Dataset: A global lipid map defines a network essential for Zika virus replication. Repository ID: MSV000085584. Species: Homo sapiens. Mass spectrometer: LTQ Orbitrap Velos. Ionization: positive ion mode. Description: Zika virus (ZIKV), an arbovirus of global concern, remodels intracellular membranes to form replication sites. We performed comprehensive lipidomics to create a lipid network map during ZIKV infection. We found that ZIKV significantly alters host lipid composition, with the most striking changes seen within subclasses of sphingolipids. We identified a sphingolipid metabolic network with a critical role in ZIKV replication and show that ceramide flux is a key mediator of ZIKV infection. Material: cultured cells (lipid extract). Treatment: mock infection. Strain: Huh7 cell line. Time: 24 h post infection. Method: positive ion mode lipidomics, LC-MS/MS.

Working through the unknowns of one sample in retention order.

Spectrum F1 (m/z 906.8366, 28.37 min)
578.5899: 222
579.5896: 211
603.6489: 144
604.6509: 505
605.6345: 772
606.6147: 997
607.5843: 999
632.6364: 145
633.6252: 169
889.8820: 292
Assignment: Ion formula probably C57H110NO6+. What was isolated is the M+2 isotope of that ion.

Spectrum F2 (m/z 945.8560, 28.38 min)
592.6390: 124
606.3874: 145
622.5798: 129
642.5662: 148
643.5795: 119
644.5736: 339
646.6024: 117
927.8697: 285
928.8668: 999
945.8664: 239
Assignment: The ion is C59H113N2O6+. Another ion of the same compound would help confirm this.

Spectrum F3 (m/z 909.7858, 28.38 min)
599.4998: 214 [C37H68NaO4+]
600.5007: 36
603.5555: 52 [C36H75O6+]
605.5569: 107
606.5364: 32
625.5403: 551 [C38H73O6+]
626.5776: 103
627.5557: 999 [C38H75O6+]
628.5353: 162
653.5712: 177
Assignment: Ion C57H106NaO6+, likely [M+Na]+ of C57H106O6; structure open. Likely class: Glycerolipids. This scan alone may not settle the call. (p = 0.89)

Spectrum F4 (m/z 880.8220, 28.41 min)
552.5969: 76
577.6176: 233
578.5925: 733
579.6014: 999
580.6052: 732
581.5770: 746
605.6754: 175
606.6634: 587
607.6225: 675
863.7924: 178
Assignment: Ion formula probably C55H108NO6+. What was isolated is the M+2 isotope of that ion.

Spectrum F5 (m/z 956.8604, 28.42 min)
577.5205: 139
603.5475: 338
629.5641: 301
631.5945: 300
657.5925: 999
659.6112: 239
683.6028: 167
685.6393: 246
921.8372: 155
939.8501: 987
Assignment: The ion is C61H114NO6+.

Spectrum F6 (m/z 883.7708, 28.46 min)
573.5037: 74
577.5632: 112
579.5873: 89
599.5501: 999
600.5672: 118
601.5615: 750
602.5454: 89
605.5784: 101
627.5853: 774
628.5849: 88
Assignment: Ion formula probably C55H104NaO6+. This scan alone may not settle the call.

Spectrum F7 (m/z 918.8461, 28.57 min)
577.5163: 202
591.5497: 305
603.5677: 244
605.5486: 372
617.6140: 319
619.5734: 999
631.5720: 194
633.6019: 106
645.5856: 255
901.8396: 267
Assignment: The ion is C58H112NO6+.

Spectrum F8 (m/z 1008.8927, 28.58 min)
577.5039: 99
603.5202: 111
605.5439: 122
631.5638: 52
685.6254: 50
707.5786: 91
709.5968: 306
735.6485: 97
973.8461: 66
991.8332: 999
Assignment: Ion formula probably C65H118NO6+. Some main peaks are unassigned, so the spectrum may be mixed.
